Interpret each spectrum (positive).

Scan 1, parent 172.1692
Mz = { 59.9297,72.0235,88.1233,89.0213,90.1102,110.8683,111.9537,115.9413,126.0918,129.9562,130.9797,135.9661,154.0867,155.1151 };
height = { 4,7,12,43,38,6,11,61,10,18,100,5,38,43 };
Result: Tentative composition C10H22NO+. Some main peaks are unassigned, so the spectrum may be mixed. tR 3477 s. CE 35.

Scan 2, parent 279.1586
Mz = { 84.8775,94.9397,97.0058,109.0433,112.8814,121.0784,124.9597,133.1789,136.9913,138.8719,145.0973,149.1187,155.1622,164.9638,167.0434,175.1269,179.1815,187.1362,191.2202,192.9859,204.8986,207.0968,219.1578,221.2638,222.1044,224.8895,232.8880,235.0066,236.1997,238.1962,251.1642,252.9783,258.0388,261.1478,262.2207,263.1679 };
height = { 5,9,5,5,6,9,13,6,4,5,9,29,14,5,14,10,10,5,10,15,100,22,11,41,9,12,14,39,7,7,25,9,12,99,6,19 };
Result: Tentative composition C16H23O4+. Some main peaks are unassigned, so the spectrum may be mixed. tR 3491 s. CE 35.

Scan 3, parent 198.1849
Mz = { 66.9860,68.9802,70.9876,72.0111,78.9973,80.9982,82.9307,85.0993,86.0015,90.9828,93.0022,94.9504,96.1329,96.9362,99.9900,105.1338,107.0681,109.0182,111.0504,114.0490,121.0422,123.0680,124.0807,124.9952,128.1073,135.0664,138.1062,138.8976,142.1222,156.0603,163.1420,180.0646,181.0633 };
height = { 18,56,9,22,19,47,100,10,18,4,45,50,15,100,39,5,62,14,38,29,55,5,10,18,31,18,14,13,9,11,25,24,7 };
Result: Tentative composition C12H24NO+. Some main peaks are unassigned, so the spectrum may be mixed. The spectrum may be mixed. tR 3501 s. CE 35.

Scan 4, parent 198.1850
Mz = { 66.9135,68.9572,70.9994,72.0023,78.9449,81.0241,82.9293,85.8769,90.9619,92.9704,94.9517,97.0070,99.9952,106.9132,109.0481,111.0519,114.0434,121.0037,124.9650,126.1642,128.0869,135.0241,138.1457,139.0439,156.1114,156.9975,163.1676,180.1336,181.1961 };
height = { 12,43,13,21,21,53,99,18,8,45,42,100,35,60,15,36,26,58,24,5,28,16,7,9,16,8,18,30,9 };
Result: Tentative composition C12H24NO+. Some main peaks are unassigned, so the spectrum may be mixed. tR 3474 s. CE 35.

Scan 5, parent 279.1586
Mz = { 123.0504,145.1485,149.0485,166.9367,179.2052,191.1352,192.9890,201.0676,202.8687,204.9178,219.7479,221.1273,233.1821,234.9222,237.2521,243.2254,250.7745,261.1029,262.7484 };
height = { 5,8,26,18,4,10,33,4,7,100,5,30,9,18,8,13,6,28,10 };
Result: Tentative composition C16H23O4+. A better scan would help confirm this. Some main peaks are unassigned, so the spectrum may be mixed. tR 3500 s. CE 35.

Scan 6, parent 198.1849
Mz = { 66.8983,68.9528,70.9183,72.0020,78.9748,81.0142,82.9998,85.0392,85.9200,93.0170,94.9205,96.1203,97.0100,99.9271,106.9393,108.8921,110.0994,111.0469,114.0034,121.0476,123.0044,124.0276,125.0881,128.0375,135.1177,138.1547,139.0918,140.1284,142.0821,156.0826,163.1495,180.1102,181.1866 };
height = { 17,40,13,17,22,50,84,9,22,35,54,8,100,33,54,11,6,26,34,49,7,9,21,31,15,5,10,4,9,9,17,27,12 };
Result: Tentative composition C12H24NO+. Some main peaks are unassigned, so the spectrum may be mixed. The spectrum may be mixed. tR 3428 s. CE 35.

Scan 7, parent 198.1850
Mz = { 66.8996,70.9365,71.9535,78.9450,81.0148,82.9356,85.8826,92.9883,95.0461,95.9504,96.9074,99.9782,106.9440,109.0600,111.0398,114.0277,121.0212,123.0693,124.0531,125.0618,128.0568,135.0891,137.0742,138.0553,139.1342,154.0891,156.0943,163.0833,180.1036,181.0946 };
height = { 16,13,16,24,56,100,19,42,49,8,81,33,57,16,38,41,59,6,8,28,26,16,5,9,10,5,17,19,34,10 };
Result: Tentative composition C12H24NO+. Some main peaks are unassigned, so the spectrum may be mixed. tR 3424 s. CE 35.

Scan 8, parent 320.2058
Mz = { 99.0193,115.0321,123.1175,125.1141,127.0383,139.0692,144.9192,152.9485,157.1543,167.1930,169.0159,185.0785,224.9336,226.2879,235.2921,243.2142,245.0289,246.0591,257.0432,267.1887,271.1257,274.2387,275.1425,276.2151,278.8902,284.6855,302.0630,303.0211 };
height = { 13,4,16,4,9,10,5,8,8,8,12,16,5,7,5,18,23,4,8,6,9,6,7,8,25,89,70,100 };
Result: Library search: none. No formula scored well. The spectrum may be mixed. tR 3445 s. CE 35.

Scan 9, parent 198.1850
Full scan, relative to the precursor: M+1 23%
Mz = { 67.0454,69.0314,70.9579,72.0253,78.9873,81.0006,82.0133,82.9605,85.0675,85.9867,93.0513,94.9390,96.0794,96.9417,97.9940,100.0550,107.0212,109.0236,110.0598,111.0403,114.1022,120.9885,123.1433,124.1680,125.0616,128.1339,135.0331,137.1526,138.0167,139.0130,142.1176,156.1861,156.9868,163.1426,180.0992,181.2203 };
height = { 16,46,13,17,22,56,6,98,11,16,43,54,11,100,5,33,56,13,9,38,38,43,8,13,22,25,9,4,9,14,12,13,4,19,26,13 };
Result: Tentative composition C12H24NO+. Some main peaks are unassigned, so the spectrum may be mixed. tR 3478 s. CE 35.

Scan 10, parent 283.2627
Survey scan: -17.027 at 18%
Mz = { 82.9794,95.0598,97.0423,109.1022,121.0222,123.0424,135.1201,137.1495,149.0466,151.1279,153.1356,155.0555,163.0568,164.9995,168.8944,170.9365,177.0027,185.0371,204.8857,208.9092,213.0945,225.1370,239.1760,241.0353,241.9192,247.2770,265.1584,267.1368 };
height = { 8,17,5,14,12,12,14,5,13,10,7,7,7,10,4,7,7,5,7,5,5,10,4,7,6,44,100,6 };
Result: Tentative composition C18H35O2+. A better scan would help confirm this. Some main peaks are unassigned, so the spectrum may be mixed. tR 3463 s. CE 35.

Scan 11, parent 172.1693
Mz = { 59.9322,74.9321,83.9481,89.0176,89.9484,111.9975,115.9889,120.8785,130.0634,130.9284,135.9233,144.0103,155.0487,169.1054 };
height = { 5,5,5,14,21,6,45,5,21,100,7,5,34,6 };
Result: Tentative composition C10H22NO+. Some main peaks are unassigned, so the spectrum may be mixed. tR 3445 s. CE 35.

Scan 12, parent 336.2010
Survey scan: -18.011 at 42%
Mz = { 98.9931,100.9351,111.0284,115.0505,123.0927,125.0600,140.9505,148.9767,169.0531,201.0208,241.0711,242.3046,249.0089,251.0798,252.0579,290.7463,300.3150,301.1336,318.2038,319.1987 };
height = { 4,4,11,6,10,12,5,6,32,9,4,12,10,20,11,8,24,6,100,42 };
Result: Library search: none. No formula scored well. tR 3425 s. CE 35.

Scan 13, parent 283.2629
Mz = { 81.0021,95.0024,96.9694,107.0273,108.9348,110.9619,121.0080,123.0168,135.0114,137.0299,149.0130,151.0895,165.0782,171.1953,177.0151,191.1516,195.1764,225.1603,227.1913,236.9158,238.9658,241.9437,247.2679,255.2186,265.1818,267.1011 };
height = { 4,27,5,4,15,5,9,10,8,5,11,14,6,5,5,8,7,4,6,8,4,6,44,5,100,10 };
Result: Tentative composition C18H35O2+. Some main peaks are unassigned, so the spectrum may be mixed. tR 3438 s. CE 35.

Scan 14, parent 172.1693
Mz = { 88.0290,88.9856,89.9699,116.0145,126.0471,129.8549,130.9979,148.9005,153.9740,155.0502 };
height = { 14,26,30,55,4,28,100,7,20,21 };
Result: Tentative composition C10H22NO+. A better scan would help confirm this. Some main peaks are unassigned, so the spectrum may be mixed. tR 3500 s. CE 35.

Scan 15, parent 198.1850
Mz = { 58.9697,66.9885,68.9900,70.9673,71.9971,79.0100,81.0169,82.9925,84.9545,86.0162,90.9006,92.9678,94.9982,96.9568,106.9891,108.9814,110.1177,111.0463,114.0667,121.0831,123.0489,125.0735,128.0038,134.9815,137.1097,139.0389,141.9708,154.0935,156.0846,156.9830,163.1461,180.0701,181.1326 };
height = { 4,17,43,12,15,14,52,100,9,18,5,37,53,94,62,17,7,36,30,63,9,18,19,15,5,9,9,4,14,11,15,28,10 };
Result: Tentative composition C12H24NO+. Some main peaks are unassigned, so the spectrum may be mixed. tR 3454 s. CE 35.

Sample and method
Mass spectrometer: LTQ-FT (Thermo Fisher Scientific)
Sample metadata: blank or medium control
Project: LC-MS analysis of parsley
